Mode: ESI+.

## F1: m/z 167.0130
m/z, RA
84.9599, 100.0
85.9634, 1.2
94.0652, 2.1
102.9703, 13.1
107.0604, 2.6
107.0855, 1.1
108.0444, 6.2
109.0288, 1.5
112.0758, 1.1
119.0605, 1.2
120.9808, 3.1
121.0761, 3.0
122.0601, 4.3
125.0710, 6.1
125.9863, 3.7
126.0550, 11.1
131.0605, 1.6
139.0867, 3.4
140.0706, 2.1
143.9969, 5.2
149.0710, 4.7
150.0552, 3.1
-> Likely calcium adduct ion: CaC5H7N2O2+. RT 120 s.

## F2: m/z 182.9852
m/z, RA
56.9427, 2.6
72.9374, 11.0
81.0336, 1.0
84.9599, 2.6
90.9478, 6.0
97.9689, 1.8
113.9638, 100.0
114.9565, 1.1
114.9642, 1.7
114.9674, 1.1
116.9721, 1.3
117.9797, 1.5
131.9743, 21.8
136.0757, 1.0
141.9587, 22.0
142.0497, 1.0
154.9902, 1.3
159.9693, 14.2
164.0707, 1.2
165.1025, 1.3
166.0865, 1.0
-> Reads as inorganic or metal-containing ion. RT 90 s.

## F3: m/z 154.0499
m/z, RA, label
58.0657, 6.3, 
59.0734, 4.7, 
67.0546, 6.8, C5H7+
68.0499, 4.7, C4H6N+
80.0497, 21.4, C5H6N+
81.0337, 12.0, C5H5O+
81.0701, 3.9, 
96.0809, 4.8, 
98.0601, 4.7, C5H8NO+
107.0604, 7.5, 
108.0445, 100.0, C6H6NO+
108.0809, 8.4, 
109.0285, 8.4, C6H5O2+
109.0479, 8.2, 
109.1014, 4.9, 
110.0599, 4.8, C6H8NO+
125.0711, 29.0, 
126.0551, 69.0, C6H8NO2+
127.0584, 7.7, 
135.0916, 3.8, 
136.0758, 19.7, 
154.0501, 5.7, C7H8NO3+ precursor
-> Likely formula C7H7NO3 ([M+H]+, ion C7H8NO3+). RT 101 s.

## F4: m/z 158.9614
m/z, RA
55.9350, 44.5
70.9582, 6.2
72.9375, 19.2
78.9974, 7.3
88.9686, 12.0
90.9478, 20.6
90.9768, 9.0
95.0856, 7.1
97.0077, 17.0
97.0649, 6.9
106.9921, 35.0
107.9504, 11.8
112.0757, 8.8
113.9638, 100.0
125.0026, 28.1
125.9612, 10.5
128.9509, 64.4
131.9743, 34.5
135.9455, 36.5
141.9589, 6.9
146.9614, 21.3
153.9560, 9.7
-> Reads as inorganic or metal-containing ion. RT 99 s.

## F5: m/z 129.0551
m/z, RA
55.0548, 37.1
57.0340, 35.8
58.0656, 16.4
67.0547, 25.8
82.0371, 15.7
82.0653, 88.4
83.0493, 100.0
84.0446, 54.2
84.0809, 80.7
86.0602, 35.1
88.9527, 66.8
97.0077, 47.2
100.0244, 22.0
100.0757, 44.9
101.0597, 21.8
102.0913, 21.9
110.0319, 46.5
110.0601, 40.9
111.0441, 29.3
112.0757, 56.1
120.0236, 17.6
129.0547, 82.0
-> Neutral losses: H2O to 111.0441, CO to 101.0597, CH2O2 to 83.0493, C2H2O3 to 55.0548. Fragments with one fitting formula: 111.0441 C6H7O2+, 101.0597 C5H9O2+, 84.0446 C4H6NO+, 83.0493 C5H7O+, 67.0547 C5H7+, 57.0340 C3H5O+. Possible markers: 84.0446 (glutamate or glutamine fragment). Formula: undetermined. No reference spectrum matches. RT 101 s.

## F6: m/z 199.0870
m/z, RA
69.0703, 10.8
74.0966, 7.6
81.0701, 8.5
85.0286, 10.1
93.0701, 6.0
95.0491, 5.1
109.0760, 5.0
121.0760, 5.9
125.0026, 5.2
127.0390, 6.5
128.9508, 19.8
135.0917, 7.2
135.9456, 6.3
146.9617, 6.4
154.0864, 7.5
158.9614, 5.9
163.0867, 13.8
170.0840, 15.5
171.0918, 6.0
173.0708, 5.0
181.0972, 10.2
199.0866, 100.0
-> Ion formula probably C12H11N2O+. A better scan would help confirm this. RT 94 s.

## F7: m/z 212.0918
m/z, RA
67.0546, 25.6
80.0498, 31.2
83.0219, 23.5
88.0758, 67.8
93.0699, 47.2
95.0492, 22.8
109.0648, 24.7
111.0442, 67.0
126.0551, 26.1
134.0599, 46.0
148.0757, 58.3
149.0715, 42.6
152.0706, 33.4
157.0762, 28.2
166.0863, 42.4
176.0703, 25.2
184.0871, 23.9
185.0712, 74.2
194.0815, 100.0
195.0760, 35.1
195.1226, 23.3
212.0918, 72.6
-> Neutral losses: H2O to 194.0815, CH2O2 to 166.0863, C2H4O2 to 152.0706, CH2O2 + H2O to 148.0757. Fragments with one fitting formula: 166.0863 C9H12NO2+, 157.0762 C10H9N2+, 152.0706 C8H10NO2+, 126.0551 C6H8NO2+, 111.0442 C6H7O2+, 109.0648 C7H9O+, 95.0492 C6H7O+, 93.0699 C7H9+, 88.0758 C4H10NO+, 80.0498 C5H6N+, 67.0546 C5H7+. Formula: undetermined. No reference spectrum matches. RT 95 s.

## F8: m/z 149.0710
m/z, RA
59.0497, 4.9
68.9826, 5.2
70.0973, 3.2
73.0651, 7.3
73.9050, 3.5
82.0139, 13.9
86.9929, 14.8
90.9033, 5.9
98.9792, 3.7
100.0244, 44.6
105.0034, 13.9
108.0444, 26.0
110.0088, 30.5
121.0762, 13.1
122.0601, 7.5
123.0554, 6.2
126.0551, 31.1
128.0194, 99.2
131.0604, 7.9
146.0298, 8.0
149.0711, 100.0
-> Ion formula C8H9N2O+; adduct and structure open. A better scan would help confirm this. Some main peaks are unassigned, so the spectrum may be mixed. RT 100 s.

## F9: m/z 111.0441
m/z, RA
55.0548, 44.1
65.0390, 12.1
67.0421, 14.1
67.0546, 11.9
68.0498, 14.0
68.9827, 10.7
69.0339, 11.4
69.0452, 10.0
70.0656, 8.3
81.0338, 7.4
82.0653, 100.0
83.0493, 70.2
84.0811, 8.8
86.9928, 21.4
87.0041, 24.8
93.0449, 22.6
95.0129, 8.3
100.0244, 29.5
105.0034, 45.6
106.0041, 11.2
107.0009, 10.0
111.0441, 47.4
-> Likely formula C6H6O2 ([M+H]+, ion C6H7O2+). RT 113 s.

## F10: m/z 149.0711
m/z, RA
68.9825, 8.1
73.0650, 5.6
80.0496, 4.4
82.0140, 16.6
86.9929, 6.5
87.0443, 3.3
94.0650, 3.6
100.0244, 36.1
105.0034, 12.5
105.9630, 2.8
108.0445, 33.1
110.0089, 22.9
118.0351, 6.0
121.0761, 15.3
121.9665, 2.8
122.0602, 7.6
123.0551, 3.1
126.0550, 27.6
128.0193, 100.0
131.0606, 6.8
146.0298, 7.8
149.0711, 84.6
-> Ion formula C8H9N2O+; adduct and structure open. This ion alone may not settle the call. Some main peaks are unassigned, so the spectrum may be mixed. RT 111 s.

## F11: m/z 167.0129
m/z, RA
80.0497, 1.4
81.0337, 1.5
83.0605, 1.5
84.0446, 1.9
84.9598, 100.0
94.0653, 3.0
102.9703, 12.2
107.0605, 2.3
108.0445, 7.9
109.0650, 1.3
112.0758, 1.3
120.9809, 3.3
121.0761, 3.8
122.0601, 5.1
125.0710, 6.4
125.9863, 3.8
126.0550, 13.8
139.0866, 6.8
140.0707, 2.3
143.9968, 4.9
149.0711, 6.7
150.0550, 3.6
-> Likely calcium adduct ion: CaC5H7N2O2+. RT 89 s.

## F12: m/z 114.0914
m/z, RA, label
55.0547, 5.0, C4H7+
58.0656, 4.2, C3H8N+
67.0547, 3.4, C5H7+
68.0498, 4.7, C4H6N+
69.0339, 7.8, C4H5O+
69.0702, 11.0, C5H9+
70.0655, 5.7, C4H8N+
71.0295, 4.6, 
71.0496, 3.1, C4H7O+
72.0448, 3.5, C3H6NO+
72.0811, 27.5, C4H10N+
72.9374, 33.3, 
79.0545, 4.5, C6H7+
85.0762, 4.0, 
86.0602, 11.8, C4H8NO+
87.0441, 4.0, 
90.9478, 12.0, 
96.0445, 6.5, 
96.0808, 13.2, C6H10N+
97.0285, 6.2, 
97.0649, 3.9, C6H9O+
114.0914, 100.0, C6H12NO+ precursor
-> Likely formula C6H11NO ([M+H]+, ion C6H12NO+). RT 120 s.
Candidates for C6H11NO [M+H]+, with the chance of each: Caprolactam, OC1=NCCCCC1 (0.13); 3-iminohexan-2-one, CCCC(=N)C(C)=O (0.05); not listed (0.82)

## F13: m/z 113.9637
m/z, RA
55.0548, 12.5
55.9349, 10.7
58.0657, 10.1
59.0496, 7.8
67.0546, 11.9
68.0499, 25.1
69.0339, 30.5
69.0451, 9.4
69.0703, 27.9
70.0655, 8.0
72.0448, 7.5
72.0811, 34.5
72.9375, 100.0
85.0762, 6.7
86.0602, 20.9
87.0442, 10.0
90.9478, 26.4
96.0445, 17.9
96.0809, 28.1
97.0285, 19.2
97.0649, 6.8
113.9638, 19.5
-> Likely iron adduct ion: FeC2H4NO+. A better scan would help confirm this. RT 102 s.

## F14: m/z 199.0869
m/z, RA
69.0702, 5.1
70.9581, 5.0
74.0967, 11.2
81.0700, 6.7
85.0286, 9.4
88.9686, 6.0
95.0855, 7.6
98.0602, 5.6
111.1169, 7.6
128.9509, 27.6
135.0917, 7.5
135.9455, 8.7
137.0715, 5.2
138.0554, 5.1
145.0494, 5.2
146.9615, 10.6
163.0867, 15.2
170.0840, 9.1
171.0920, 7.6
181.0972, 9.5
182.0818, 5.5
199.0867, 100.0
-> Neutral losses: CO to 171.0920. Fragments with one fitting formula: 171.0920 C11H11N2+, 135.0917 C8H11N2+, 111.1169 C8H15+, 95.0855 C7H11+, 81.0700 C6H9+, 69.0702 C5H9+. Formula: undetermined. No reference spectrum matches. RT 116 s.

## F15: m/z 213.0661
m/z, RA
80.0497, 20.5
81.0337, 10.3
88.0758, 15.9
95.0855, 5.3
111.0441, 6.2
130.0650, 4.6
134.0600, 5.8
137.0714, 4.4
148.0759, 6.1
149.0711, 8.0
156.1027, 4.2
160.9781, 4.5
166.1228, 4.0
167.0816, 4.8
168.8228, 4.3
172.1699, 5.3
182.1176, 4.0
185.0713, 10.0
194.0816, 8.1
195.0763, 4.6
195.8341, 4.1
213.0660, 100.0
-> Likely formula C12H8N2O2 ([M+H]+, ion C12H9N2O2+). RT 108 s.

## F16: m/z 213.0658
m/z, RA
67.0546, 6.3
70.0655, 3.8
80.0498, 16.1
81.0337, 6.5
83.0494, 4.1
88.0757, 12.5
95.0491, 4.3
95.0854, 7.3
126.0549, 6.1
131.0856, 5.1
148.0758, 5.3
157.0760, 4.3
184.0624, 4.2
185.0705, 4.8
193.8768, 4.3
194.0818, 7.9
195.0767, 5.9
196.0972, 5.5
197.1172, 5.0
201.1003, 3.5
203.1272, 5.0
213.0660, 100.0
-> Likely formula C12H8N2O2 ([M+H]+, ion C12H9N2O2+). RT 94 s.

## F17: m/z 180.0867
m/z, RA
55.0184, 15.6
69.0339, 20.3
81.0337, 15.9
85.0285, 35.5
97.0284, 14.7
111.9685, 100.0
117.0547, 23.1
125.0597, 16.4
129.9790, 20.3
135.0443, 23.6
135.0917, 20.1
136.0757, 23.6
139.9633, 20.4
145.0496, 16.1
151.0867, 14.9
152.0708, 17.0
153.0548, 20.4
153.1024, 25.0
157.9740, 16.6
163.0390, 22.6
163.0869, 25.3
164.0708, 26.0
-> Ion formula probably C6H14NO5+. Some main peaks are unassigned, so the spectrum may be mixed. RT 95 s.

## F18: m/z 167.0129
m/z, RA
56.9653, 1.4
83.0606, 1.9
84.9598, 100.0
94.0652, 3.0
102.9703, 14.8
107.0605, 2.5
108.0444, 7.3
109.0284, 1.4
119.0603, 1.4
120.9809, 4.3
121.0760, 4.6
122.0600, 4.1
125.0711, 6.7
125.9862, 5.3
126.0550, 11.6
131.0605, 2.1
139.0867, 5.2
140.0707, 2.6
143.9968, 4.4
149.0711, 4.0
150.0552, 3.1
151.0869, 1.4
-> Likely calcium adduct ion: CaC5H7N2O2+. RT 110 s.

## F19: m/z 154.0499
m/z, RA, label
58.0657, 9.7, 
59.0735, 6.1, 
67.0546, 5.2, C5H7+
68.0499, 5.1, C4H6N+
80.0497, 19.7, C5H6N+
81.0337, 11.4, C5H5O+
83.0493, 4.3, C5H7O+
96.0808, 3.3, 
98.0601, 4.7, C5H8NO+
107.0605, 10.5, 
108.0444, 100.0, C6H6NO+
108.0808, 10.9, 
109.0284, 9.6, C6H5O2+
109.0479, 8.3, 
109.1012, 3.6, 
125.0711, 22.7, 
126.0551, 76.4, C6H8NO2+
127.0583, 7.1, 
135.0917, 3.4, 
136.0758, 16.7, 
137.0710, 3.5, 
154.0501, 6.4, C7H8NO3+ precursor
-> Likely formula C7H7NO3 ([M+H]+, ion C7H8NO3+). RT 115 s.

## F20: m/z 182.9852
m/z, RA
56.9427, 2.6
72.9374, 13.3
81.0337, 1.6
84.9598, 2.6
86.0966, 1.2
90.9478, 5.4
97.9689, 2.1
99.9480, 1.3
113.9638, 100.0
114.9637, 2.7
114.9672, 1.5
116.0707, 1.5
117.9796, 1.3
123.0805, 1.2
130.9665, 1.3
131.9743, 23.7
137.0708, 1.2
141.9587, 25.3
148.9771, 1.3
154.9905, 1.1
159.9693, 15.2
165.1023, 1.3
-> Reads as inorganic or metal-containing ion. RT 101 s.

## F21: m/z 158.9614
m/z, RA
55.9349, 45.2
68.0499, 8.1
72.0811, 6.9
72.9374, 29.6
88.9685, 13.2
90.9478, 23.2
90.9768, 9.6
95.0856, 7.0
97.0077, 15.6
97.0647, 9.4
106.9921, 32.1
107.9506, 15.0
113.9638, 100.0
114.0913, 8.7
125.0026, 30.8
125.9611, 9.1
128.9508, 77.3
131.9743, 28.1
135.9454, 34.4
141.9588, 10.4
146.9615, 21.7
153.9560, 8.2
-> Reads as inorganic or metal-containing ion. RT 109 s.

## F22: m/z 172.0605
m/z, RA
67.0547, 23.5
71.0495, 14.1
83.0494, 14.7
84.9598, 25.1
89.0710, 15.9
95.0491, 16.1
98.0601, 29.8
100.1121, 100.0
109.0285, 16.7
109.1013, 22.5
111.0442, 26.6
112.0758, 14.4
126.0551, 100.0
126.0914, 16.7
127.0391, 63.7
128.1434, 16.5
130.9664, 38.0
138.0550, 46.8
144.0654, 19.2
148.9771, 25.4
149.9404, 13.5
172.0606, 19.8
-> Ion formula C7H10NO4+; adduct and structure open. A better scan would help confirm this. RT 102 s.

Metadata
MS platform: Q Exactive
Study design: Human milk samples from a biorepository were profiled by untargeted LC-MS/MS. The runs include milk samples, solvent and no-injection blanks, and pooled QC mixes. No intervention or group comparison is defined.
Method: no injection blank
Run type: blank
Accession: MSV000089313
